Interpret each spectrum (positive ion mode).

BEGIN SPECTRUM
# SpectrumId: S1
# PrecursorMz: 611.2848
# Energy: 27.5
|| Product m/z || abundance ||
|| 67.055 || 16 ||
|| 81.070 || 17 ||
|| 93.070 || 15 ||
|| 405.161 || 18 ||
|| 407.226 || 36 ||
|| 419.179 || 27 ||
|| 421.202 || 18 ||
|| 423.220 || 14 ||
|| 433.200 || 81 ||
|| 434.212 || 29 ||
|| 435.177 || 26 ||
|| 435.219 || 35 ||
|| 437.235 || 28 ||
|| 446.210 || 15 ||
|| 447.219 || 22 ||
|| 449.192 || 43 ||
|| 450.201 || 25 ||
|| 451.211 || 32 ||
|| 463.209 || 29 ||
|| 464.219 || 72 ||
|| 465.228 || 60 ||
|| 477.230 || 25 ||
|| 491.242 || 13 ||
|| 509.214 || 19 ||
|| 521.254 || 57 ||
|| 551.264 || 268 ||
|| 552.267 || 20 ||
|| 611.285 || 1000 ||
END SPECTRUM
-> C35H39N4O6+; most likely C35H38N4O6 as [M+H]+. No structure assigned. Confidence 0.77.
Peaks: 67.055: C5H7+ | 81.070: C6H9+ | 93.070: C7H9+ | 405.161: C27H21N2O2+ | 407.226: C29H29NO+• | 419.179: C33H23+ | 433.200: C27H29O5+ | 434.212: C30H28NO2+ | 435.219: C28H27N4O+ | 437.235: C28H29N4O+ | 447.219: C29H27N4O+ | 450.201: C25H28N3O5+ | 451.211: C27H31O6+ | 463.209: C26H29N3O5+• | 464.219: C26H30N3O5+ | 477.230: C30H29N4O2+ | 521.254: C32H33N4O3+ (C3H6O3 lost) | 551.264: C33H35N4O4+ (C2H4O2 lost) | 611.285: precursor

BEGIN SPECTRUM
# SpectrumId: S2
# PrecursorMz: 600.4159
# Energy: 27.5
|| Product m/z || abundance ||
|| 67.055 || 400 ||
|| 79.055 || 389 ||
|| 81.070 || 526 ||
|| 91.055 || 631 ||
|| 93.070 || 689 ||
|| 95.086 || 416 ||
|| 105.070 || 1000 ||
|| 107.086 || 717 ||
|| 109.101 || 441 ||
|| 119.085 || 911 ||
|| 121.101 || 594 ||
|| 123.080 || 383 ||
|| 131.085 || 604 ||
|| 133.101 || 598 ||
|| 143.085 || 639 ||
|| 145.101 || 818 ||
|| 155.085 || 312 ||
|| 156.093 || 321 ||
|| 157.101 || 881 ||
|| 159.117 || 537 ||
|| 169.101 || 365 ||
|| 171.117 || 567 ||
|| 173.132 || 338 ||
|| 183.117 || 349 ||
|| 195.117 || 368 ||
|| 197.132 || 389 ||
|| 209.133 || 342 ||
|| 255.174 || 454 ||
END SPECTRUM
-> Low-mass fragments fit 173.132 C13H17+, 171.117 C13H15+, 169.101 C13H13+, 159.117 C12H15+, 157.101 C12H13+, 155.085 C12H11+, 145.101 C11H13+, 143.085 C11H11+, 133.101 C10H13+, 131.085 C10H11+, 123.080 C8H11O+, 121.101 C9H13+, 119.085 C9H11+, 109.101 C8H13+, 107.086 C8H11+, 105.070 C8H9+, 95.086 C7H11+, 93.070 C7H9+, 91.055 C7H7+, 81.070 C6H9+, 79.055 C6H7+, 67.055 C5H7+. Often a marker: 91.055 (benzyl or tropylium); isomers are possible. Formula candidates: C36H59NO4P+ (100% of fragment height). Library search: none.

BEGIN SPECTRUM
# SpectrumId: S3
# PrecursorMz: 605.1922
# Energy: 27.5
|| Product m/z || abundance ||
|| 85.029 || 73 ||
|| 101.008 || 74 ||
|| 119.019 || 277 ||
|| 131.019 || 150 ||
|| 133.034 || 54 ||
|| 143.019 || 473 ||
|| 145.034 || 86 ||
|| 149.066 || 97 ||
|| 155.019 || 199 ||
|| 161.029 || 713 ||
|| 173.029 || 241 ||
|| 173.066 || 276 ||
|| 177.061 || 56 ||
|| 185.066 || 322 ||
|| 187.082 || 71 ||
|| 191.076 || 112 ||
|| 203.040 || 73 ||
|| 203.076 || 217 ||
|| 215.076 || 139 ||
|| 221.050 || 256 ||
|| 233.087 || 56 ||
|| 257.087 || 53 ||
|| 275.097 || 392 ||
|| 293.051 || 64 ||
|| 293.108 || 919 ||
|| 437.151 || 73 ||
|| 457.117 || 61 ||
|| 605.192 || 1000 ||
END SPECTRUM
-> Low-mass fragments fit 85.029 C4H5O2+. No confident formula. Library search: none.

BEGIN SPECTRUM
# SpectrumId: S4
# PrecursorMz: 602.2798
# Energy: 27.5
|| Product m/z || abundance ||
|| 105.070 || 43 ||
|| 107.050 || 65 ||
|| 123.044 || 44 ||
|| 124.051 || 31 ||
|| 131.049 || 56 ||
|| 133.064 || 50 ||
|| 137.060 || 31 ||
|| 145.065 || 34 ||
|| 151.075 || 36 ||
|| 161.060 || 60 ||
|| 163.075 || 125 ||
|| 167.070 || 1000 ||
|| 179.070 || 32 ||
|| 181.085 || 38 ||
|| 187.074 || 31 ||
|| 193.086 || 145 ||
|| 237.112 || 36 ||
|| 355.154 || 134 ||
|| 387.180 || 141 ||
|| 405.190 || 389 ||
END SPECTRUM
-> Tentatively COc1cc(CC(CO)C(COC2OC(CO)C(O)C(O)C2O)Cc2cc(OC)c(O)c(OC)c2)cc(OC)c1O or a related isomer (C28H40O13, [M+NH4]+). Confidence 0.51.
Peaks: 105.070: C8H9+ | 107.050: C7H7O+ | 123.044: C7H7O2+ | 131.049: C9H7O+ | 133.064: C9H9O+ | 161.060: C10H9O2+ | 163.075: C10H11O2+ | 167.070: C9H11O3+ | 193.086: C11H13O3+ | 405.190: C22H29O7+
Possible structures for C28H40O13 [M+NH4]+ (probability): COc1cc(CC(CO)C(COC2OC(CO)C(O)C(O)C2O)Cc2cc(OC)c(O)c(OC)c2)cc(OC)c1O (0.23) | COCC(Cc1cc(OC)c(O)c(OC)c1)C(COC1OC(CO)C(O)C(O)C1O)Cc1cc(O)c(O)c(OC)c1 (0.04) | COc1cc(CC(CO)C(CO)Cc2cc(OC)c(OC3OC(CO)C(O)C(O)C3O)c(OC)c2)cc(OC)c1O (0.03) | none of these (0.70)

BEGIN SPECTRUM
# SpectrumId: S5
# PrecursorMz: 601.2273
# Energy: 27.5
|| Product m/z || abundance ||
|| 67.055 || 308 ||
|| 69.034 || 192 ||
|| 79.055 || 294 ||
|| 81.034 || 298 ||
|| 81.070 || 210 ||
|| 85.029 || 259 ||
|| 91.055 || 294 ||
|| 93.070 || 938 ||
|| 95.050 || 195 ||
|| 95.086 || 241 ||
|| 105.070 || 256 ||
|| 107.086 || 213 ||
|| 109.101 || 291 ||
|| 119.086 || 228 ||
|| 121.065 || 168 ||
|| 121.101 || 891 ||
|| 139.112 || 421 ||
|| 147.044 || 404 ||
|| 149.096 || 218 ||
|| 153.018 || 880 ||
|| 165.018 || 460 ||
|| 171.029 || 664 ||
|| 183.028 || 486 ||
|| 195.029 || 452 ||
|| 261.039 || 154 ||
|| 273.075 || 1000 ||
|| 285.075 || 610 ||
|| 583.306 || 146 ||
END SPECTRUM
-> Tentative composition C31H37O12+. Confidence 0.64.
Peaks: 67.055: C5H7+ | 69.034: C4H5O+ | 79.055: C6H7+ | 81.034: C5H5O+ | 81.070: C6H9+ | 85.029: C4H5O2+ | 91.055: C7H7+ | 93.070: C7H9+ | 95.050: C6H7O+ | 95.086: C7H11+ | 105.070: C8H9+ | 107.086: C8H11+ | 109.101: C8H13+ | 119.086: C9H11+ | 121.065: C8H9O+ | 121.101: C9H13+ | 139.112: C9H15O+ | 147.044: C9H7O2+ | 149.096: C10H13O+ | 153.018: C7H5O4+ | 165.018: C8H5O4+ | 171.029: C7H7O5+ | 183.028: C8H7O5+ | 195.029: C9H7O5+ | 261.039: C13H9O6+ | 273.075: C15H13O5+ | 285.075: C16H13O5+

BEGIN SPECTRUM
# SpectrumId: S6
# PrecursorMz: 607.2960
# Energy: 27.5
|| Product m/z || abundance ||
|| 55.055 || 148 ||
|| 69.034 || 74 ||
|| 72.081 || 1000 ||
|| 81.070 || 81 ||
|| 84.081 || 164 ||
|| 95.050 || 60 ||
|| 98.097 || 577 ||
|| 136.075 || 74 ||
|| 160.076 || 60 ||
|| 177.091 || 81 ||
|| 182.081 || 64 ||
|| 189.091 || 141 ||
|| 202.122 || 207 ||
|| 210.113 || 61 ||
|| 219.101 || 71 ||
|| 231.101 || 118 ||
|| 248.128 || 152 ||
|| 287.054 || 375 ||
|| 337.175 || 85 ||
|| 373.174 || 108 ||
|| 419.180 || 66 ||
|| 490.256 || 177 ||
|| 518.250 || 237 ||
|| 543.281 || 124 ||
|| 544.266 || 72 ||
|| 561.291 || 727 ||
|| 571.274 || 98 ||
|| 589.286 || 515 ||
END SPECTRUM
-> Precursor loses H2O to 589.286, CH2O2 to 561.291, CH2O2 + H2O to 543.281. Low-mass fragments fit 98.097 C6H12N+, 95.050 C6H7O+, 84.081 C5H10N+, 81.070 C6H9+, 72.081 C4H10N+, 69.034 C4H5O+. Often a marker: 84.081 (lysine or pipecolate immonium); isomers are possible. Formula candidates: C29H43N4O10+ (93% of fragment height). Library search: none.

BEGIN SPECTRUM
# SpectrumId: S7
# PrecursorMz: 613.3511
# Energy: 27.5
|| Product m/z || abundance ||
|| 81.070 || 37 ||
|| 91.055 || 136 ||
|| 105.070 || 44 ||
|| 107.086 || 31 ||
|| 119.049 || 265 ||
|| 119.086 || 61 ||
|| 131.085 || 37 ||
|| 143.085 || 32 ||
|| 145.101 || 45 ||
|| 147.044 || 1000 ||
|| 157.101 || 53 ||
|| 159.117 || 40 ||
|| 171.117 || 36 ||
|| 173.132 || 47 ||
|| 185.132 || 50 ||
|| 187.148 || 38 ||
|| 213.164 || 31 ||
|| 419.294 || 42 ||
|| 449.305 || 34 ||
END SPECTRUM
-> Tentative composition C39H49O6+. Confidence 0.59.
Peaks: 91.055: C7H7+ | 105.070: C8H9+ | 119.049: C8H7O+ | 119.086: C9H11+ | 145.101: C11H13+ | 147.044: C9H7O2+ | 157.101: C12H13+ | 159.117: C12H15+ | 173.132: C13H17+ | 185.132: C14H17+ | 419.294: C29H39O2+

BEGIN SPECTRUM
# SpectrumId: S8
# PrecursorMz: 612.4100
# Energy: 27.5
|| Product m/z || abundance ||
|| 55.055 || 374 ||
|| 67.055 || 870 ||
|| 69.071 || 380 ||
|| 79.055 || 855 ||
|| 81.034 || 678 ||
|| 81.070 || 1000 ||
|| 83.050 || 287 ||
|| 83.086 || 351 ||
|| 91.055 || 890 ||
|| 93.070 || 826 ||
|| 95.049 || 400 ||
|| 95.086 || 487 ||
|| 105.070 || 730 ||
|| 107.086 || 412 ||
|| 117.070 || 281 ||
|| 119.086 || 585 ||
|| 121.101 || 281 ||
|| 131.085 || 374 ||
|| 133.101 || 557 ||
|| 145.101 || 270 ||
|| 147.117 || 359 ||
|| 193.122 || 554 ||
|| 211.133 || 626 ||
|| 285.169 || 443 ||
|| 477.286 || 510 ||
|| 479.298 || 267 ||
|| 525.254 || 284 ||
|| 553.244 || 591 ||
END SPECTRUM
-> Tentative composition C33H58NO9+. Confidence 0.63.
Peaks: 55.055: C4H7+ | 67.055: C5H7+ | 69.071: C5H9+ | 79.055: C6H7+ | 81.034: C5H5O+ | 81.070: C6H9+ | 83.050: C5H7O+ | 83.086: C6H11+ | 91.055: C7H7+ | 93.070: C7H9+ | 95.049: C6H7O+ | 95.086: C7H11+ | 105.070: C8H9+ | 107.086: C8H11+ | 117.070: C9H9+ | 119.086: C9H11+ | 121.101: C9H13+ | 131.085: C10H11+ | 133.101: C10H13+ | 145.101: C11H13+ | 147.117: C11H15+ | 193.122: C12H17O2+ | 211.133: C12H19O3+ | 285.169: C15H25O5+

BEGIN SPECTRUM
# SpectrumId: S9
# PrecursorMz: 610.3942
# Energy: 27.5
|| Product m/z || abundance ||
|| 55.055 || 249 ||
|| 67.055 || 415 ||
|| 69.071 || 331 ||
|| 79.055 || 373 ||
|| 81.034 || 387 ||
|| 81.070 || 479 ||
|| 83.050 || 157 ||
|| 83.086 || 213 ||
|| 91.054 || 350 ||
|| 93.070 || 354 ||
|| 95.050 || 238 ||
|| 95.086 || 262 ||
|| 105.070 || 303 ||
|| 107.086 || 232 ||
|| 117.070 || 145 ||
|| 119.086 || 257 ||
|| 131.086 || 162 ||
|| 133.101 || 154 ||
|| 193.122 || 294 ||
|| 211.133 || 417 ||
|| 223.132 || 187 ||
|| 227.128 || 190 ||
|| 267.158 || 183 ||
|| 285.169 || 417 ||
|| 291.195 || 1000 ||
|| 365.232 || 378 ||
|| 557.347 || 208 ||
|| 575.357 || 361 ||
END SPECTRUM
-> C33H56NO9+; most likely C33H52O9 as [M+NH4]+. No structure assigned. Confidence 0.88.
Peaks: 55.055: C4H7+ | 67.055: C5H7+ | 69.071: C5H9+ | 79.055: C6H7+ | 81.034: C5H5O+ | 81.070: C6H9+ | 83.050: C5H7O+ | 83.086: C6H11+ | 91.054: C7H7+ | 93.070: C7H9+ | 95.050: C6H7O+ | 95.086: C7H11+ | 105.070: C8H9+ | 107.086: C8H11+ | 117.070: C9H9+ | 119.086: C9H11+ | 131.086: C10H11+ | 133.101: C10H13+ | 193.122: C12H17O2+ | 211.133: C12H19O3+ | 223.132: C13H19O3+ | 227.128: C12H19O4+ | 267.158: C15H23O4+ | 285.169: C15H25O5+ | 291.195: C18H27O3+ | 365.232: C21H33O5+ | 557.347: C33H49O7+ (2 H2O + NH3 lost) | 575.357: C33H51O8+ (H2O + NH3 lost)

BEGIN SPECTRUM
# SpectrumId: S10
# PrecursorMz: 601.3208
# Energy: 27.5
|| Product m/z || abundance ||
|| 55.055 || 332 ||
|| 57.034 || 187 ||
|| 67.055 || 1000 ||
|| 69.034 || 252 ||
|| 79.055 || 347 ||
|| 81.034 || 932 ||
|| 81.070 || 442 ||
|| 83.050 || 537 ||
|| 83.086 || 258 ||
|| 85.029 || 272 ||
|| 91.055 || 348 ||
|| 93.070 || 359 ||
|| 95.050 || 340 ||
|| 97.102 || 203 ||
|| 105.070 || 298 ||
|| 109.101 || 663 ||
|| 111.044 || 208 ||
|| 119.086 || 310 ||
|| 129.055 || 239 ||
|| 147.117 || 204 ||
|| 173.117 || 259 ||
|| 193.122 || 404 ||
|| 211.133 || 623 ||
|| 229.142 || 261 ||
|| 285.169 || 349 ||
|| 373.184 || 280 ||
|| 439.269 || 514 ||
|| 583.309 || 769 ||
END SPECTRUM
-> Tentative composition C30H49O12+. Confidence 0.78.
Peaks: 55.055: C4H7+ | 57.034: C3H5O+ | 67.055: C5H7+ | 69.034: C4H5O+ | 79.055: C6H7+ | 81.034: C5H5O+ | 81.070: C6H9+ | 83.050: C5H7O+ | 83.086: C6H11+ | 85.029: C4H5O2+ | 91.055: C7H7+ | 93.070: C7H9+ | 95.050: C6H7O+ | 97.102: C7H13+ | 105.070: C8H9+ | 109.101: C8H13+ | 111.044: C6H7O2+ | 119.086: C9H11+ | 129.055: C6H9O3+ | 147.117: C11H15+ | 173.117: C9H17O3+ | 193.122: C12H17O2+ | 211.133: C12H19O3+ | 285.169: C15H25O5+ | 439.269: C24H39O7+

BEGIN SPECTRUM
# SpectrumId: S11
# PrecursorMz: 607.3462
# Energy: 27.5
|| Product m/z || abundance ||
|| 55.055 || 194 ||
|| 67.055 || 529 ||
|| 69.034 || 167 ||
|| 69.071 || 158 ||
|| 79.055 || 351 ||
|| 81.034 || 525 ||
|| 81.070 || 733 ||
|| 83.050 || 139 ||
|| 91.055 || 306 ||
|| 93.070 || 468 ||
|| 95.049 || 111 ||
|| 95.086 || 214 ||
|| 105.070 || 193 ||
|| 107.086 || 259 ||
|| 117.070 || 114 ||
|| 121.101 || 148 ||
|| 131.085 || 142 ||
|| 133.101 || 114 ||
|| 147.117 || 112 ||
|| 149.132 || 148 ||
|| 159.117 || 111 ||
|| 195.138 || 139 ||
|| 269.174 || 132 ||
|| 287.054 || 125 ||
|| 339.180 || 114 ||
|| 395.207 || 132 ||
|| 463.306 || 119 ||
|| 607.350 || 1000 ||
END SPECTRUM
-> Tentative composition C33H51O10+. Confidence 0.78.
Peaks: 55.055: C4H7+ | 67.055: C5H7+ | 69.034: C4H5O+ | 69.071: C5H9+ | 79.055: C6H7+ | 81.034: C5H5O+ | 81.070: C6H9+ | 83.050: C5H7O+ | 91.055: C7H7+ | 93.070: C7H9+ | 95.049: C6H7O+ | 95.086: C7H11+ | 105.070: C8H9+ | 107.086: C8H11+ | 117.070: C9H9+ | 121.101: C9H13+ | 131.085: C10H11+ | 133.101: C10H13+ | 147.117: C11H15+ | 149.132: C11H17+ | 159.117: C12H15+ | 195.138: C12H19O2+ | 269.174: C15H25O4+ | 287.054: C15H11O6+ | 339.180: C18H27O6+ | 395.207: C21H31O7+ | 463.306: C27H43O6+ | 607.350: precursor

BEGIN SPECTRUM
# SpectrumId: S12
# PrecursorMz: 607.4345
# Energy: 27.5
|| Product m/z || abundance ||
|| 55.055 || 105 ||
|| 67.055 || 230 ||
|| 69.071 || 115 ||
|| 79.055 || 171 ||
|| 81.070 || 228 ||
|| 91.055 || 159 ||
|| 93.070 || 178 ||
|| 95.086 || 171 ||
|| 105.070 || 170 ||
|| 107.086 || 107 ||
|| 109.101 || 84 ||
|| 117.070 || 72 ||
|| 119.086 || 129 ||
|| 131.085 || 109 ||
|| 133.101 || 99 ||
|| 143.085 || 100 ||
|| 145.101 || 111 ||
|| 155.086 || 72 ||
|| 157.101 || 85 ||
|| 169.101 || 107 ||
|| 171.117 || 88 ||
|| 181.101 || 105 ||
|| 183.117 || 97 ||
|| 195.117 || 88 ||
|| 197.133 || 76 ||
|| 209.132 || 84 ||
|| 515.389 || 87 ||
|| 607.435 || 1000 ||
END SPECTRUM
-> Low-mass fragments fit 171.117 C13H15+, 169.101 C13H13+, 157.101 C12H13+, 155.086 C12H11+, 145.101 C11H13+, 143.085 C11H11+, 133.101 C10H13+, 131.085 C10H11+, 119.086 C9H11+, 117.070 C9H9+, 109.101 C8H13+, 107.086 C8H11+, 105.070 C8H9+, 95.086 C7H11+, 93.070 C7H9+, 91.055 C7H7+, 81.070 C6H9+, 79.055 C6H7+, 67.055 C5H7+. Often a marker: 91.055 (benzyl or tropylium); isomers are possible. No confident formula. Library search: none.

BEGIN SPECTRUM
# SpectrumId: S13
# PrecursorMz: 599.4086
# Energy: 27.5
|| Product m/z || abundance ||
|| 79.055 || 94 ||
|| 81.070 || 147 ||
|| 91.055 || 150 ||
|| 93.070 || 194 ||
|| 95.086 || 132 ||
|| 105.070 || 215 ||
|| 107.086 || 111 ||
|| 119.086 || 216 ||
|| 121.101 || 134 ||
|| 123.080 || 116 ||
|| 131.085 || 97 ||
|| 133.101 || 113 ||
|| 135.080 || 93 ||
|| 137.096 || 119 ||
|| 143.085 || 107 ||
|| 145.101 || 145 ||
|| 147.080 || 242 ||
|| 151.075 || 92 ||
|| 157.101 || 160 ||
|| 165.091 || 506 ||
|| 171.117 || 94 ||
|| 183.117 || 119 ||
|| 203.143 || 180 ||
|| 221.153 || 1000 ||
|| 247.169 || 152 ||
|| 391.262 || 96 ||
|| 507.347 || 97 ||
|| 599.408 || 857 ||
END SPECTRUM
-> Tentative composition C40H55O4+. Confidence 0.81.
Peaks: 79.055: C6H7+ | 81.070: C6H9+ | 91.055: C7H7+ | 93.070: C7H9+ | 95.086: C7H11+ | 105.070: C8H9+ | 107.086: C8H11+ | 119.086: C9H11+ | 121.101: C9H13+ | 123.080: C8H11O+ | 131.085: C10H11+ | 133.101: C10H13+ | 135.080: C9H11O+ | 137.096: C9H13O+ | 143.085: C11H11+ | 145.101: C11H13+ | 147.080: C10H11O+ | 151.075: C9H11O2+ | 157.101: C12H13+ | 165.091: C10H13O2+ | 171.117: C13H15+ | 183.117: C14H15+ | 203.143: C14H19O+ | 221.153: C14H21O2+ | 247.169: C16H23O2+ | 391.262: C27H35O2+ | 507.347: C33H47O4+ (C7H8 lost) | 599.408: precursor

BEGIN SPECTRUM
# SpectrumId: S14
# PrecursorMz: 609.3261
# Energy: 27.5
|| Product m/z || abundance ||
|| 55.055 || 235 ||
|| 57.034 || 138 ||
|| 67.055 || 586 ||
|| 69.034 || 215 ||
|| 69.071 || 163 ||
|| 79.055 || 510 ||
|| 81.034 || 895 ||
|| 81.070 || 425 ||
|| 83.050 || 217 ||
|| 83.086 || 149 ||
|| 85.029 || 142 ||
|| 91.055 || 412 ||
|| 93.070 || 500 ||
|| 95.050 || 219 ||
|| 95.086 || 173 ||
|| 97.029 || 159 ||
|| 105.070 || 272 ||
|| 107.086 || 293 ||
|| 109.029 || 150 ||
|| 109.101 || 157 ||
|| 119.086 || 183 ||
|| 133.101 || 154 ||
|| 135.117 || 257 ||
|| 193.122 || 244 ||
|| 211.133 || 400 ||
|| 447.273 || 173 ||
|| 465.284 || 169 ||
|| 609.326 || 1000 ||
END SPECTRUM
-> Tentative composition C32H49O11+. Confidence 0.81.
Peaks: 55.055: C4H7+ | 57.034: C3H5O+ | 67.055: C5H7+ | 69.034: C4H5O+ | 69.071: C5H9+ | 79.055: C6H7+ | 81.034: C5H5O+ | 81.070: C6H9+ | 83.050: C5H7O+ | 83.086: C6H11+ | 85.029: C4H5O2+ | 91.055: C7H7+ | 93.070: C7H9+ | 95.050: C6H7O+ | 95.086: C7H11+ | 97.029: C5H5O2+ | 105.070: C8H9+ | 107.086: C8H11+ | 109.029: C6H5O2+ | 109.101: C8H13+ | 119.086: C9H11+ | 133.101: C10H13+ | 135.117: C10H15+ | 193.122: C12H17O2+ | 211.133: C12H19O3+ | 447.273: C26H39O6+ | 465.284: C26H41O7+ | 609.326: precursor

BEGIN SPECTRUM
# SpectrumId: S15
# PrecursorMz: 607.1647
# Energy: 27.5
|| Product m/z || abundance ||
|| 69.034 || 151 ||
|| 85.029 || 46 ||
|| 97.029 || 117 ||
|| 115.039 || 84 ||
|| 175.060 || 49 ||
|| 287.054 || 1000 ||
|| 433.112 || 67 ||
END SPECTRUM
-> Tentatively CC(=O)OC1C(CO)OC(Oc2c(-c3ccc(O)cc3)oc3cc(OC4OC(C)C(O)C(O)C4O)cc(O)c3c2=O)C1O or a related isomer (C28H30O15, [M+H]+). Confidence 0.52.
Peaks: 69.034: C4H5O+ | 85.029: C4H5O2+ | 97.029: C5H5O2+ | 115.039: C5H7O3+ | 175.060: C7H11O5+ | 287.054: C15H11O6+ | 433.112: C21H21O10+

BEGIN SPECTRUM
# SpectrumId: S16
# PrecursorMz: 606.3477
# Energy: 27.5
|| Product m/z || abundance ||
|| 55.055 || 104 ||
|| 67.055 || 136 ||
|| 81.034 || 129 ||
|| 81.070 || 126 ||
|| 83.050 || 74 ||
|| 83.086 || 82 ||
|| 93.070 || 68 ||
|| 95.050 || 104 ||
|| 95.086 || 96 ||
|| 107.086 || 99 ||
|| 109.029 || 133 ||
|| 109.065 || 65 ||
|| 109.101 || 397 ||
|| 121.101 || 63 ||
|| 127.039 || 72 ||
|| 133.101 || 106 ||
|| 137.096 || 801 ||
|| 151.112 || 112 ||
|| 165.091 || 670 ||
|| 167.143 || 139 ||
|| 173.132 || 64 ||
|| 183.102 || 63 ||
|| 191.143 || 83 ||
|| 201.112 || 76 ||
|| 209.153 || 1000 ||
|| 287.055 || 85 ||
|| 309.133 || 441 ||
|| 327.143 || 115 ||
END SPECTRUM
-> Tentative composition C29H52NO12+. Confidence 0.83.
Peaks: 55.055: C4H7+ | 67.055: C5H7+ | 81.034: C5H5O+ | 81.070: C6H9+ | 83.050: C5H7O+ | 83.086: C6H11+ | 93.070: C7H9+ | 95.050: C6H7O+ | 95.086: C7H11+ | 107.086: C8H11+ | 109.029: C6H5O2+ | 109.065: C7H9O+ | 109.101: C8H13+ | 121.101: C9H13+ | 127.039: C6H7O3+ | 133.101: C10H13+ | 137.096: C9H13O+ | 151.112: C10H15O+ | 165.091: C10H13O2+ | 167.143: C11H19O+ | 173.132: C13H17+ | 183.102: C10H15O3+ | 191.143: C13H19O+ | 201.112: C10H17O4+ | 209.153: C13H21O2+ | 287.055: C15H11O6+ | 309.133: C16H21O6+ | 327.143: C16H23O7+

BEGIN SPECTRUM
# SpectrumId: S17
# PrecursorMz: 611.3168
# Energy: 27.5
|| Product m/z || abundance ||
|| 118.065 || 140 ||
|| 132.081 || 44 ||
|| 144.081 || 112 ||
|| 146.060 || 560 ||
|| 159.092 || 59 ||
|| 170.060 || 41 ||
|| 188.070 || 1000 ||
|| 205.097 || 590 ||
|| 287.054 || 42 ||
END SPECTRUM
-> Low-mass fragments fit 159.092 C10H11N2+, 144.081 C10H10N+, 118.065 C8H8N+. No confident formula. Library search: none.

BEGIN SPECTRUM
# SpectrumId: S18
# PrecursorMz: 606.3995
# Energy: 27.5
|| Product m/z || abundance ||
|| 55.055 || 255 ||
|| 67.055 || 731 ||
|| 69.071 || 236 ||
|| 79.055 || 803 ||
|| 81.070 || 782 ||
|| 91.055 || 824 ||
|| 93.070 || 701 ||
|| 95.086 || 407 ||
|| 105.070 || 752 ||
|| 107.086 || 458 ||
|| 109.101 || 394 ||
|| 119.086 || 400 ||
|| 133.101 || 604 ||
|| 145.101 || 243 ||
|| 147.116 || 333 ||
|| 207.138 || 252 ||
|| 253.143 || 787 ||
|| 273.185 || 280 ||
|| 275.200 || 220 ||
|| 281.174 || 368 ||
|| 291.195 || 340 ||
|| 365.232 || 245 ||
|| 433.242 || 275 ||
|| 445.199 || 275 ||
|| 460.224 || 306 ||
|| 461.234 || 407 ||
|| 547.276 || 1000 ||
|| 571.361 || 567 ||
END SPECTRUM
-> C34H56NO8+; most likely C34H52O8 as [M+NH4]+. No structure assigned. Confidence 0.94.
Peaks: 55.055: C4H7+ | 67.055: C5H7+ | 69.071: C5H9+ | 79.055: C6H7+ | 81.070: C6H9+ | 91.055: C7H7+ | 93.070: C7H9+ | 95.086: C7H11+ | 105.070: C8H9+ | 107.086: C8H11+ | 109.101: C8H13+ | 119.086: C9H11+ | 133.101: C10H13+ | 145.101: C11H13+ | 147.116: C11H15+ | 207.138: C13H19O2+ | 253.143: C14H21O4+ | 273.185: C18H25O2+ | 275.200: C18H27O2+ | 281.174: C16H25O4+ | 291.195: C18H27O3+ | 365.232: C21H33O5+ | 571.361: C34H51O7+ (H2O + NH3 lost)

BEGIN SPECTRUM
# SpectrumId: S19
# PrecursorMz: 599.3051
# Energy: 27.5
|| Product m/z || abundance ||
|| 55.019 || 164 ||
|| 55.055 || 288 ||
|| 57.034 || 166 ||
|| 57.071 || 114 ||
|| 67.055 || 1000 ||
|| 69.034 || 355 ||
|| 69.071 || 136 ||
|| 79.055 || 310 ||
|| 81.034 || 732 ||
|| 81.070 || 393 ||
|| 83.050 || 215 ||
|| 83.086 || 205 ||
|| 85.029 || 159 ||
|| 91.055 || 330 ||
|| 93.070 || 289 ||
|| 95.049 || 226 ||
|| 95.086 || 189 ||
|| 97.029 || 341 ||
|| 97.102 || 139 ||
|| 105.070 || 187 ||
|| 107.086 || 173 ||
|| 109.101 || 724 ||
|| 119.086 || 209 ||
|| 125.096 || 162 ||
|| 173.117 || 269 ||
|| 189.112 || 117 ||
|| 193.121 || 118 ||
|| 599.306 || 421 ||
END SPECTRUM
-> Formula candidates: C30H47O12+ (88% of fragment height). The first would be C30H46O12 as [M+H]+. Under C30H47O12+: main product ions: 193.121 C12H17O2+, 189.112 C9H17O4+, 173.117 C9H17O3+, 125.096 C8H13O+, 119.086 C9H11+, 109.101 C8H13+, 107.086 C8H11+, 105.070 C8H9+, 97.102 C7H13+, 97.029 C5H5O2+, 95.086 C7H11+, 95.049 C6H7O+, 93.070 C7H9+, 91.055 C7H7+, 85.029 C4H5O2+, 83.086 C6H11+, 83.050 C5H7O+, 81.070 C6H9+, 81.034 C5H5O+, 79.055 C6H7+, 69.071 C5H9+, 69.034 C4H5O+, 67.055 C5H7+, 57.071 C4H9+, 57.034 C3H5O+, 55.055 C4H7+, 55.019 C3H3O+. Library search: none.
